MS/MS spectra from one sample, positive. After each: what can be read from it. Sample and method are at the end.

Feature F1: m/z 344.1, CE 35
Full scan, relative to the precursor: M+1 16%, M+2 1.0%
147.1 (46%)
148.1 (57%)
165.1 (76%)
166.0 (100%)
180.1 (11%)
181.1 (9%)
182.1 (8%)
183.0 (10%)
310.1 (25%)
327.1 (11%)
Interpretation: Best ion formula, uncertain: C15H22NO8+. The call may need more than this one scan. tR 18.7 min.
Chance of each structure for C15H21NO8 [M+H]+: 0.09 N-(1-deoxy-fructopyranos-1-yl)-tyrosine betaine, O=C(O)C(Cc1ccc(O)cc1)NCC1(O)OCC(O)C(O)C1O; 0.06 O=C(O)C(Cc1ccc(O)cc1)NCC(=O)C(O)C(O)C(O)CO; 0.85 not listed

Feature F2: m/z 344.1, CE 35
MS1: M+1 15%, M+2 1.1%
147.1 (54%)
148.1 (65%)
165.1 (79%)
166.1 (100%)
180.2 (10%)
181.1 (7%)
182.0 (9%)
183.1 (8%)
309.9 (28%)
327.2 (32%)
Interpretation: Best ion formula, uncertain: C15H22NO8+. The call may need more than this one scan. tR 18.7 min.

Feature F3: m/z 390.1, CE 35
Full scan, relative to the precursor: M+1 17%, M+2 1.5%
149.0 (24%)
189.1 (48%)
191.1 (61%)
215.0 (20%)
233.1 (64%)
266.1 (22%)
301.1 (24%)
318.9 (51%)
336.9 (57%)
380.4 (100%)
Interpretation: Best ion formula, uncertain: C16H24NO10+. The call may need more than this one scan. tR 18.7 min.

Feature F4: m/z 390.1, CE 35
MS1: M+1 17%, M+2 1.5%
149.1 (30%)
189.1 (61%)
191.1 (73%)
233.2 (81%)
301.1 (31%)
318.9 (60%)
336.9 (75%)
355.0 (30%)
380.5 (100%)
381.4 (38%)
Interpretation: Best ion formula, uncertain: C16H24NO10+. The call may need more than this one scan. tR 18.8 min.

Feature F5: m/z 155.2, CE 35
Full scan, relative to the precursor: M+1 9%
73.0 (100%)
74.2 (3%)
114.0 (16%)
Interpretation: Best ion formula, uncertain: C9H19N2+. The call may need more than this one scan. tR 19.1 min.

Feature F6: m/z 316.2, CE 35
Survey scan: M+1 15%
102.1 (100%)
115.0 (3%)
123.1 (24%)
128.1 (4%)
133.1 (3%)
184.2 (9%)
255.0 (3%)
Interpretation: Best ion formula, uncertain: C16H30NO5+. The call may need more than this one scan. tR 19.2 min.

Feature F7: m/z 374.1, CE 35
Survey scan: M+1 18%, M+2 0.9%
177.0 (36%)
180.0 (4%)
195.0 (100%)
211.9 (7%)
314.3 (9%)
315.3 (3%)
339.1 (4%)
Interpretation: Best ion formula, uncertain: C16H24NO9+. The call may need more than this one scan. tR 19.2 min.
Chance of each structure for C16H20O9 [M+NH4]+: 0.26 O=C(O)CC(=O)OCC1OC(OCc2ccccc2)C(O)C(O)C1O; 0.74 not listed

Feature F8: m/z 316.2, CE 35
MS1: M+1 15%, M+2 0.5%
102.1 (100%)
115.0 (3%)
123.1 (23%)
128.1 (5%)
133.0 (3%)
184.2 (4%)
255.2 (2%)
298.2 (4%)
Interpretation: Best ion formula, uncertain: C16H30NO5+. The call may need more than this one scan. tR 19.3 min.

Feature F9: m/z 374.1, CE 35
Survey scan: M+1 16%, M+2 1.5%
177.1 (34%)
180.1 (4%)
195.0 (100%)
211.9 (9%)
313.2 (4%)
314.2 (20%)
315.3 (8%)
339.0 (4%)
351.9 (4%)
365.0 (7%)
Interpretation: Best ion formula, uncertain: C16H24NO9+. The call may need more than this one scan. tR 19.3 min.
Chance of each structure for C16H20O9 [M+NH4]+: 0.26 O=C(O)CC(=O)OCC1OC(OCc2ccccc2)C(O)C(O)C1O; 0.74 not listed

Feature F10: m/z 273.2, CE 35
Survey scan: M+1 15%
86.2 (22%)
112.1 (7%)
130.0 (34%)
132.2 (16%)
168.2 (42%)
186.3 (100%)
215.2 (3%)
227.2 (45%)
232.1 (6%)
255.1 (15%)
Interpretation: Best ion formula, uncertain: C14H29N2O3+. The call may need more than this one scan. tR 19.5 min.

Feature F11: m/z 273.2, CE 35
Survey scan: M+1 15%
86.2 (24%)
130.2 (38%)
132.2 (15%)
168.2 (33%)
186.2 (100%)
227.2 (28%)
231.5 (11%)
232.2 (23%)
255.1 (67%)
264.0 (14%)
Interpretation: Best ion formula, uncertain: C14H29N2O3+. The call may need more than this one scan. tR 19.6 min.

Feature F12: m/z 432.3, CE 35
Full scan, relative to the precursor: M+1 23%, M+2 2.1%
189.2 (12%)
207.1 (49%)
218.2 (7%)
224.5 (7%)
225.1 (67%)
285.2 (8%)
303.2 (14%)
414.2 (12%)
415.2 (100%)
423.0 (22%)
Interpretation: Best ion formula, uncertain: C21H38NO8+. The call may need more than this one scan. tR 19.6 min.

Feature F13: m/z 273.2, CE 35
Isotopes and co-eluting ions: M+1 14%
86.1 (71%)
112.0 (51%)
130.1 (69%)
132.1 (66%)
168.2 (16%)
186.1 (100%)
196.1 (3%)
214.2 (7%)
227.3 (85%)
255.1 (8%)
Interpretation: Best ion formula, uncertain: C14H29N2O3+. The call may need more than this one scan. tR 20.0 min.

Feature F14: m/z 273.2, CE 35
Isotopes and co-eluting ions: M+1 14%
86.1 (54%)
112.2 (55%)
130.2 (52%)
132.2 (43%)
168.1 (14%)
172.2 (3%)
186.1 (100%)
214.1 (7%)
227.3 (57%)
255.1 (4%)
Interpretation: Best ion formula, uncertain: C14H29N2O3+. The call may need more than this one scan. tR 20.0 min.

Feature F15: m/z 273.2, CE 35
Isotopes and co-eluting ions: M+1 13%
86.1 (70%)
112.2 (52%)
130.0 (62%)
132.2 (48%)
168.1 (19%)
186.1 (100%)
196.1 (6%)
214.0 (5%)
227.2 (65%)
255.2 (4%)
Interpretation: Best ion formula, uncertain: C14H29N2O3+. The call may need more than this one scan. tR 20.1 min.

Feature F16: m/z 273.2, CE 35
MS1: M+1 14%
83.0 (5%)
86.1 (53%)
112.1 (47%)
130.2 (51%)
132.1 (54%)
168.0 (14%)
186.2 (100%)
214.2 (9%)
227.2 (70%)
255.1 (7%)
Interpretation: Best ion formula, uncertain: C14H29N2O3+. The call may need more than this one scan. tR 20.2 min.

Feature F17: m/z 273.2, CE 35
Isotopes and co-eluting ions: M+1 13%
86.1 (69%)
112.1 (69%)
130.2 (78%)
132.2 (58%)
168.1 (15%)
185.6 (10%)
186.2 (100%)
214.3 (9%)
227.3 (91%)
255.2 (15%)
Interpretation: Best ion formula, uncertain: C14H29N2O3+. The call may need more than this one scan. tR 20.2 min.

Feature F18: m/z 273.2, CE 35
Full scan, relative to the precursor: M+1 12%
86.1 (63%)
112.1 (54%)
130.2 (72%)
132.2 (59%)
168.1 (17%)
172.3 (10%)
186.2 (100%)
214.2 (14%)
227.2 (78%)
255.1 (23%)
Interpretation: Best ion formula, uncertain: C14H29N2O3+. The call may need more than this one scan. tR 20.2 min.

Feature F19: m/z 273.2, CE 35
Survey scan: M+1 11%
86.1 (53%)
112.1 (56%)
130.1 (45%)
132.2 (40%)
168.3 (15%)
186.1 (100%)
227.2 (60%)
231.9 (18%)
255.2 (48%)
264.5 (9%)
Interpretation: Best ion formula, uncertain: C14H29N2O3+. The call may need more than this one scan. tR 20.3 min.

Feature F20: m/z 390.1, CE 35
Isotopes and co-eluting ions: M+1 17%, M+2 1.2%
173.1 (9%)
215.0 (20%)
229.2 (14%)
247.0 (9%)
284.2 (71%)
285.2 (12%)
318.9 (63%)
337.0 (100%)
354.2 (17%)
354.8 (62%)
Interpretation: Best ion formula, uncertain: C16H24NO10+. The call may need more than this one scan. tR 20.5 min.

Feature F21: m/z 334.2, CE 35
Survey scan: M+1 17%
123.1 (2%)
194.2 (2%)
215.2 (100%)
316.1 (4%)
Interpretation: Best ion formula, uncertain: C16H32NO6+. The call may need more than this one scan. tR 20.7 min.

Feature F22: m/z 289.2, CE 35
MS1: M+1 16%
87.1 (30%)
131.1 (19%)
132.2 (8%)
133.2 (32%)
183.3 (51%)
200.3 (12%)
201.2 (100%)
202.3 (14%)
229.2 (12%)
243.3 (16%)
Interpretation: Best ion formula, uncertain: C18H29N2O+. The call may need more than this one scan. tR 20.9 min.

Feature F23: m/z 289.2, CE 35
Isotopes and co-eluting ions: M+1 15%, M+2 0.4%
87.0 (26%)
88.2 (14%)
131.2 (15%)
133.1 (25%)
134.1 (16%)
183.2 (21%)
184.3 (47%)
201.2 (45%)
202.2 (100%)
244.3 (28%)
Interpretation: Best ion formula, uncertain: C18H29N2O+. The call may need more than this one scan. tR 21.0 min.

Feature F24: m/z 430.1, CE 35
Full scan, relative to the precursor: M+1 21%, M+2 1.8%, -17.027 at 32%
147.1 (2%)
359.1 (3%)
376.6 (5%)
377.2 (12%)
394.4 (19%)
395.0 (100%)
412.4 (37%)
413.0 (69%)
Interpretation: Best ion formula, uncertain: C18H24NO11+. The call may need more than this one scan. tR 21.0 min.

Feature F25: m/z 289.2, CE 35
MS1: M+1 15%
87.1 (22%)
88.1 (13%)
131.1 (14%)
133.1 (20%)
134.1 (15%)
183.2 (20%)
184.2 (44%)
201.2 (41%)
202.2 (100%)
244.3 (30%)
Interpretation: Best ion formula, uncertain: C18H29N2O+. The call may need more than this one scan. tR 21.0 min.

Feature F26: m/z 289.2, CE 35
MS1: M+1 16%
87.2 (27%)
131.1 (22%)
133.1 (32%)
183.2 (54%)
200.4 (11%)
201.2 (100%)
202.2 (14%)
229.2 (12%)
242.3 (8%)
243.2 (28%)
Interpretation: Best ion formula, uncertain: C18H29N2O+. The call may need more than this one scan. tR 21.0 min.

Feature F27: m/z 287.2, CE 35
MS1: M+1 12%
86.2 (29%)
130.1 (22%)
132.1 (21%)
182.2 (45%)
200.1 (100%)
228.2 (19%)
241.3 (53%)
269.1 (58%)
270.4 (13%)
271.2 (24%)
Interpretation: Best ion formula, uncertain: C15H31N2O3+. The call may need more than this one scan. tR 21.1 min.

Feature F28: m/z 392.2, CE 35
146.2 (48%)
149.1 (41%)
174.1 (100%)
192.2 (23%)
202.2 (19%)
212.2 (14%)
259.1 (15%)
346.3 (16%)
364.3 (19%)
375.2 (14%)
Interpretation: Best ion formula, uncertain: C20H30N3O5+. The call may need more than this one scan. tR 21.3 min.

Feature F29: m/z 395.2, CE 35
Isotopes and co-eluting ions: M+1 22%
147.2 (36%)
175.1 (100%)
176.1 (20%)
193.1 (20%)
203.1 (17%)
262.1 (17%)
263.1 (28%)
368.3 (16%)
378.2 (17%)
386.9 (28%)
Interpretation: Best ion formula, uncertain: C21H31O7+. The call may need more than this one scan. tR 21.3 min.

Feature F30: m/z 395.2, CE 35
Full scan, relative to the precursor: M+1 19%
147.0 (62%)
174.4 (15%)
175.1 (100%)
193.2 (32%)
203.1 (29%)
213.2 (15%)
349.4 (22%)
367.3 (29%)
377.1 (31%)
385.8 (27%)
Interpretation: Best ion formula, uncertain: C21H31O7+. The call may need more than this one scan. tR 21.3 min.

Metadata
Listed for the study as a whole: Physcomitrium patens, blank sample
Acquired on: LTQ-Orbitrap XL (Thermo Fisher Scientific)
This injection: organism: Physcomitrium patens; treatment: 15N treatment; tissue: gametophore
Dataset: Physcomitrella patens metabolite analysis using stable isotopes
